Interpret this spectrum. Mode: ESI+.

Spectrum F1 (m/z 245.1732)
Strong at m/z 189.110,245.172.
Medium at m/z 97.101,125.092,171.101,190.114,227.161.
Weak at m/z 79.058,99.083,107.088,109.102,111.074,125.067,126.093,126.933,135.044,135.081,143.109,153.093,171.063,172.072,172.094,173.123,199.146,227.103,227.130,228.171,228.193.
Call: C13H25O4+; most likely C13H24O4 as [M+H]+. No structure assigned. This scan alone may not settle the call. Estimated probability 0.74. Eluted at 308 s.
Peak formulas, by exact mass: m/z 97.101 C7H13+; m/z 171.101 C9H15O3+ (C4H10O lost); m/z 189.110 C9H17O4+ (C4H8 lost); m/z 245.172 precursor
Possible structures for C13H24O4 [M+H]+ (probability): 8-butoxy-2-methyl-8-oxooctanoic acid, CCCCOC(=O)CCCCCC(C)C(=O)O, p=0.08; 4-butoxycarbonyl-2-ethylhexanoic acid, CCCCOC(=O)C(CC)CC(CC)C(=O)O, p=0.08; 7-butoxy-2-ethyl-7-oxoheptanoic acid, CCCCOC(=O)CCCCC(CC)C(=O)O, p=0.05; 9-butoxy-9-oxononanoic acid, CCCCOC(=O)CCCCCCCC(=O)O (in silico), p=0.03; 2-(3-butoxy-3-oxopropyl)hexanoic acid, CCCCOC(=O)CCC(CCCC)C(=O)O, p=0.03; not listed, p=0.73

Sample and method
Source: Homo sapiens
Instrument: maXis
Preparation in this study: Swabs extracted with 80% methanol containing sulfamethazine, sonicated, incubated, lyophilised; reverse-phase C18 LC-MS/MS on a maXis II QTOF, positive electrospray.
Sample metadata: method: reverse phase C18, positive ESI, maXis II; material: skin swab; clinical group: deceased; extract: 80% methanol; treatment: decomposition of donor body outdoors
Title: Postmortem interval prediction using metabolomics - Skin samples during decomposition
